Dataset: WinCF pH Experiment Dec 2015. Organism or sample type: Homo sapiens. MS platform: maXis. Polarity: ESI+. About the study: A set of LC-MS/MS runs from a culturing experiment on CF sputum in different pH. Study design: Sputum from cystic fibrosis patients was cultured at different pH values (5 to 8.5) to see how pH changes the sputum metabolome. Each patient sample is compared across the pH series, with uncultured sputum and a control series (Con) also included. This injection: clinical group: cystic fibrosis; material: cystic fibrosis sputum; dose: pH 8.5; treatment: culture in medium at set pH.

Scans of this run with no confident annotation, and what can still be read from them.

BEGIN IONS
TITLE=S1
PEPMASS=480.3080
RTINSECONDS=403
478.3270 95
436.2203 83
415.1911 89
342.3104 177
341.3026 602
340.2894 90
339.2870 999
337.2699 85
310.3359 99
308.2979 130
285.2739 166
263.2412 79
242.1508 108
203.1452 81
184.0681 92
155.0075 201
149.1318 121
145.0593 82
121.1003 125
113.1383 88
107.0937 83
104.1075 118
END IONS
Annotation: Tentative composition C23H47NO7P+. Class: Glycerophospholipids. Confidence 0.82.
Peaks:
  104.1075 C5H14NO+
  121.1003 C9H13+
  149.1318 C11H17+
  242.1508 C9H25NO4P+
  339.2870 C21H39O3+
  341.3026 C21H41O3+

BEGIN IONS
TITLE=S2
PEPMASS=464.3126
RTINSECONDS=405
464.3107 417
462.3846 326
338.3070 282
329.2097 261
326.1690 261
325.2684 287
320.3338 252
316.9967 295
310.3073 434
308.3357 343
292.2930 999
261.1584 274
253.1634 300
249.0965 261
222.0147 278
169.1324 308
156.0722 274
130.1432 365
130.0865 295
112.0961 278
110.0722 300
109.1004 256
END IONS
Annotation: Tentative composition C23H47NO6P+. A better scan would help confirm this.

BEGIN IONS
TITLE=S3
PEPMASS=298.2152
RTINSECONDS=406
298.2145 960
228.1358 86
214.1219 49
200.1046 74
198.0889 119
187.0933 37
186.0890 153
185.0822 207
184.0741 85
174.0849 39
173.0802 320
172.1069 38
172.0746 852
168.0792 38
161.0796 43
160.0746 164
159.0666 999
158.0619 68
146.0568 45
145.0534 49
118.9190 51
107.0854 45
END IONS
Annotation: Tentatively CCCCCCCCC=CCc1cc(=O)c2ccccc2[nH]1 or a related isomer (C20H27NO, [M+H]+). Class: Quinolines and derivatives. Confidence 0.51.
Peaks:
  107.0854 C8H11+
  159.0666 C10H9NO+•
  160.0746 C10H10NO+
  172.0746 C11H10NO+
  184.0741 C12H10NO+
  185.0822 C12H11NO+•
  214.1219 C14H16NO+ (loss of C6H12)
  228.1358 C15H18NO+ (loss of C5H10)
  298.2145 C20H28NO+ (precursor)
Possible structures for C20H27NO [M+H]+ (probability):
  CCCCCCCCC=CCc1cc(=O)c2ccccc2[nH]1 0.51
  2-[(E)-dec-1-enyl]-1-methylquinolin-4-one, CCCCCCCCC=Cc1cc(=O)c2ccccc2n1C 0.06
  2-octyl-1-prop-1-enylquinolin-4-one, CC=Cn1c(CCCCCCCC)cc(=O)c2ccccc21 0.04
  other 0.39

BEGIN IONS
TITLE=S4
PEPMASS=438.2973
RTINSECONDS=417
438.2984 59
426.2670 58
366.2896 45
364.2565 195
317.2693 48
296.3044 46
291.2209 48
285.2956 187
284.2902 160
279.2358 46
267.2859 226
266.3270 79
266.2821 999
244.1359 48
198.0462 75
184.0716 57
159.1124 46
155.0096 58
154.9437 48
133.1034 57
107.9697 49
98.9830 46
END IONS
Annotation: A weak lead: LPE O-16:1, C21H44NO6P, [M+H]+. Confidence 0.59.
Peaks:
  98.9830 H4O4P+
  155.0096 C3H8O5P+
  184.0716 C5H15NO4P+
  266.2821 C18H36N+
  438.2984 C21H45NO6P+ (precursor)

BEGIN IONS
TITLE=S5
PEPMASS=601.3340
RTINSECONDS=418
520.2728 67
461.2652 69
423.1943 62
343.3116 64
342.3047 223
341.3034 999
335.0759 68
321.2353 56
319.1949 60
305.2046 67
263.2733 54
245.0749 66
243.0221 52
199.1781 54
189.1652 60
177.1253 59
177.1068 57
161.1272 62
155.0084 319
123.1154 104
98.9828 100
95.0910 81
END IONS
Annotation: A weak lead: LPI 18:0, C27H53O12P, [M+H]+. A better scan would help confirm this. Confidence 0.66.
Peaks:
  98.9828 H4O4P+
  123.1154 C9H15+
  263.2733 C19H35+
  341.3034 C21H41O3+
  423.1943 C15H36O11P+

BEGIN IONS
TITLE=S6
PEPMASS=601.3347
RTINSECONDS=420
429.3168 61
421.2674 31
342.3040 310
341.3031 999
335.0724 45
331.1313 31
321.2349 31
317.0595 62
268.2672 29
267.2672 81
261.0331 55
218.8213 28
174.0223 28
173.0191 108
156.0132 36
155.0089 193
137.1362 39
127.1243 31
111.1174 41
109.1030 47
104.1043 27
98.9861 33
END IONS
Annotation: Probably LPI 18:0, C27H53O12P, as [M+H]+. Confidence 0.75.
Peaks:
  111.1174 C8H15+
  155.0089 C3H8O5P+
  173.0191 C3H10O6P+
  267.2672 C18H35O+
  335.0724 C9H20O11P+
  341.3031 C21H41O3+
  429.3168 C24H45O6+

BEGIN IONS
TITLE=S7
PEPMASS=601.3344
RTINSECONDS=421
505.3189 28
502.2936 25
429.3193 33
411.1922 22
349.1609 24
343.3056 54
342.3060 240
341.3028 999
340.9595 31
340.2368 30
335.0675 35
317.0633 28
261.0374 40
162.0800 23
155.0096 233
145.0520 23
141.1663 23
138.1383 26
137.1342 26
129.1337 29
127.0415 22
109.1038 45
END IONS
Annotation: Probably LPI 18:0, C27H53O12P, as [M+H]+. Confidence 0.74.
Peaks:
  155.0096 C3H8O5P+
  341.3028 C21H41O3+

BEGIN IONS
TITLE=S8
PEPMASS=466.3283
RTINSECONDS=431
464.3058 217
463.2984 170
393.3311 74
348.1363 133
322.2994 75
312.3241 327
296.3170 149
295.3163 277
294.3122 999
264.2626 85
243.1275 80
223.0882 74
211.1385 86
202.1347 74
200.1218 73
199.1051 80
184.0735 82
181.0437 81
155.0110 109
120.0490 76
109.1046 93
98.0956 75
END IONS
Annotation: Tentative composition C23H49NO6P+.

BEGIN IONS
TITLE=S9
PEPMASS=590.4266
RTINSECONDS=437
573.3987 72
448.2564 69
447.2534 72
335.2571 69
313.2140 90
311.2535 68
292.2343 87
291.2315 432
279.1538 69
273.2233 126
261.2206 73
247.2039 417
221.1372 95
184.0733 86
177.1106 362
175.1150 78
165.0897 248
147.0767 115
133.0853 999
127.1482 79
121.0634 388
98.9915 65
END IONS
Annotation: Tentatively CCCCCCCCCc1ccc(OCCOCCOCCOCCOCCOCCOCCOCCO)cc1 or a related isomer (C31H56O9, [M+NH4]+). Class: Benzene and substituted derivatives. Confidence 0.52.
Peaks:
  121.0634 C8H9O+
  127.1482 C9H19+
  165.0897 C10H13O2+
  247.2039 C17H27O+
  261.2206 C18H29O+
  291.2315 C19H31O2+
  313.2140 C21H29O2+
  573.3987 C31H57O9+ (loss of NH3)
Possible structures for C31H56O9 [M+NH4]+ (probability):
  CCCCCCC(C)(C)c1ccc(OCCOCCOCCOCCOCCOCCOCCOCCO)cc1 0.19
  CCCCCCCCCc1ccc(OCCOCCOCCOCCOCCOCCOCCOCCO)cc1 0.19
  other 0.62

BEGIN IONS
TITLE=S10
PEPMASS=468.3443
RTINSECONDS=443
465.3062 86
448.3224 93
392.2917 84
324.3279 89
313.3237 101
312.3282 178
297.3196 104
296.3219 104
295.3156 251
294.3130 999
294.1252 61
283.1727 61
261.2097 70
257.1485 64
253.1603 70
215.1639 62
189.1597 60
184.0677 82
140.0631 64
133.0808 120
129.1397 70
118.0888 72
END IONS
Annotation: Tentative composition C23H51NO6P+. A better scan would help confirm this. Confidence 0.79.
Peaks:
  215.1639 C12H23O3+
  257.1485 C10H26O5P+
  294.3130 C20H40N+
  392.2917 C20H43NO4P+ (loss of C3H8O2)

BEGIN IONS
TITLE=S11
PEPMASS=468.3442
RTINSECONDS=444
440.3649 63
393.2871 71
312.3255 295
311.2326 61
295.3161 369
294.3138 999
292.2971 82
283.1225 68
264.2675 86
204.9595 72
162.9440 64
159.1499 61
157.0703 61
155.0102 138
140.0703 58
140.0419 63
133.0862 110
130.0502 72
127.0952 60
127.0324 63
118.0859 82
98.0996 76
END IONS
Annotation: Tentative composition C23H51NO6P+. A better scan would help confirm this. Confidence 0.73.
Peaks:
  118.0859 C5H12NO2+
  130.0502 C5H8NO3+
  140.0703 C7H10NO2+
  155.0102 C3H8O5P+
  292.2971 C20H38N+
  294.3138 C20H40N+
  311.2326 C15H36O4P+
  312.3255 C20H42NO+

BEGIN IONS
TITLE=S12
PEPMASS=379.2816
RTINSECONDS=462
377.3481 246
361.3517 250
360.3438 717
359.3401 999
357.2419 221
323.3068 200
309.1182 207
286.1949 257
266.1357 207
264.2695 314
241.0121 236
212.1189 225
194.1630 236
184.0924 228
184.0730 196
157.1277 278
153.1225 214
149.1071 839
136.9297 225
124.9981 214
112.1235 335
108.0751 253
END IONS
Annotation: Tentative composition C23H39O4+. A better scan would help confirm this. Some main peaks are unassigned, so the spectrum may be mixed.

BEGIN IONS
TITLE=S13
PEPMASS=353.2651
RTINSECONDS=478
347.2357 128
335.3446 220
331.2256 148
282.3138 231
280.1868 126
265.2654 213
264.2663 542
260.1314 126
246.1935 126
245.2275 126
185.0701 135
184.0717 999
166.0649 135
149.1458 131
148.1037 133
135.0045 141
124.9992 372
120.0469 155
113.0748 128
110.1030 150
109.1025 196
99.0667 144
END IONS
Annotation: Unassigned.

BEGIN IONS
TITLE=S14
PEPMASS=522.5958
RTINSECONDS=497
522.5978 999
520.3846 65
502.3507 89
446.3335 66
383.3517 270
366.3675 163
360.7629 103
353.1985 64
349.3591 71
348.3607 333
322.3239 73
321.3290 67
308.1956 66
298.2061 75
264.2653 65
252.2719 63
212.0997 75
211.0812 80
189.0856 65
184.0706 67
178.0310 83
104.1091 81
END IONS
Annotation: Tentative composition C36H76N+. A better scan would help confirm this.

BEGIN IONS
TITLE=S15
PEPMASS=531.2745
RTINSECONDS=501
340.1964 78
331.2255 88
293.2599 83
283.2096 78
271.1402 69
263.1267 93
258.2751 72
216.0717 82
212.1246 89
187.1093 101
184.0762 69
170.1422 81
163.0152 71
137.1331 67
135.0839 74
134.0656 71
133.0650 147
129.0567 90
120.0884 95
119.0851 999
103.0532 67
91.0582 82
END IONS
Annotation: Fragments with one fitting formula: 119.0851 C9H11+, 103.0532 C8H7+.

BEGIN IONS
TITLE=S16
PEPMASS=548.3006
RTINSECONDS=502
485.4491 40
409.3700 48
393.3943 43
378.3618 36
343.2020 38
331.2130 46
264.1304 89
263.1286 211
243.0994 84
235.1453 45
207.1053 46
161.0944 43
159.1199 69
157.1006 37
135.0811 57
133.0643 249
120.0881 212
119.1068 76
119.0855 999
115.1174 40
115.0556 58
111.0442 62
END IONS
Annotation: Fragments with one fitting formula: 135.0811 C9H11O+, 119.1068 C6H15O2+, 119.0855 C9H11+, 111.0442 C6H7O2+.

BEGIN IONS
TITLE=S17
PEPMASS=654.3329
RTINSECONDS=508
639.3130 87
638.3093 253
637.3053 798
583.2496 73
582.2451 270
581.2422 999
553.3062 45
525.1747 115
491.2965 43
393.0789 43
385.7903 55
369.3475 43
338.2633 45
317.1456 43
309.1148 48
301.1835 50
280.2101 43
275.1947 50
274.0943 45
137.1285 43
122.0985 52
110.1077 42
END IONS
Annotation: Tentative composition C33H54NO8P2+. The call may need more than this one scan. Confidence 0.55.
Peaks:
  274.0943 C8H22NO5P2+
  280.2101 C13H30NO5+
  369.3475 C27H45+
  525.1747 C25H35O8P2+
  581.2422 C29H43O8P2+ (loss of C4H11N)
  637.3053 C33H51O8P2+ (loss of NH3)
Possible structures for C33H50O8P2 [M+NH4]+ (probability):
  CC(C)(C)c1ccc(OP2(=O)OCC3(CO2)COP(=O)(Oc2ccc(C(C)(C)C)cc2C(C)(C)C)OC3)c(C(C)(C)C)c1 0.25
  other 0.75

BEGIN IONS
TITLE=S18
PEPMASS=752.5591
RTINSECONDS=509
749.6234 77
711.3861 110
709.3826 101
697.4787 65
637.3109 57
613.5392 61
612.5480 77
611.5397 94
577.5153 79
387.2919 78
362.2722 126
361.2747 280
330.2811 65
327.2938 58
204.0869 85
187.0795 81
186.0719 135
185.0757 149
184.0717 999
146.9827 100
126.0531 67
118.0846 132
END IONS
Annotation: Tentative composition C43H79NO7P+. A better scan would help confirm this. Confidence 0.54.
Peaks:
  146.9827 C4H4O4P+
  184.0717 C5H15NO4P+
  577.5153 C37H69O4+
  611.5397 C41H71O3+
  612.5480 C37H75NO3P+

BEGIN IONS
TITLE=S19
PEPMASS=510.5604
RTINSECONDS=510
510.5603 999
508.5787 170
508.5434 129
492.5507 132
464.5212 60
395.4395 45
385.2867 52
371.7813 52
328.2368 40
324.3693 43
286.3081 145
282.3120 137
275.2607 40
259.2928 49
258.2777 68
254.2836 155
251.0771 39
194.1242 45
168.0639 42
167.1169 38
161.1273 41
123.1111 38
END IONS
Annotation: Tentative composition C34H72NO+. A better scan would help confirm this.

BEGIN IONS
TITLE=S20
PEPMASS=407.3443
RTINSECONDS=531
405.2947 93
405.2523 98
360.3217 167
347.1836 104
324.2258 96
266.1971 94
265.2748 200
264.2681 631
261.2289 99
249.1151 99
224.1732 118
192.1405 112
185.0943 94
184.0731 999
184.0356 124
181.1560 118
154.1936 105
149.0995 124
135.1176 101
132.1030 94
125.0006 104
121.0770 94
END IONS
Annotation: Unknown.

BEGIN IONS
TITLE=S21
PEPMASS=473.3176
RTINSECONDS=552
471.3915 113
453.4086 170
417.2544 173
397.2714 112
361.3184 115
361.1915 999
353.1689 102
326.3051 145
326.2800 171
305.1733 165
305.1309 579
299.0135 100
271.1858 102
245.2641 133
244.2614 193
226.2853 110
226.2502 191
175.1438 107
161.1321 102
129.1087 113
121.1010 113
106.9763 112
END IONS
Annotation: Neutral losses: C4H8 to 417.2544. Fragments with one fitting formula: 161.1321 C12H17+, 121.1010 C9H13+.

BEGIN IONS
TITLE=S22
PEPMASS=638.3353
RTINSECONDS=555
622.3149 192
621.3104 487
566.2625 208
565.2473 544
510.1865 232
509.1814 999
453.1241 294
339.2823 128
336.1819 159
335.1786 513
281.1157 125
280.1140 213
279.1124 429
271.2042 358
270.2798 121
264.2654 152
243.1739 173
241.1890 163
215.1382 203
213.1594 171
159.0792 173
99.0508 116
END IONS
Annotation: Neutral losses: NH3 to 621.3104.
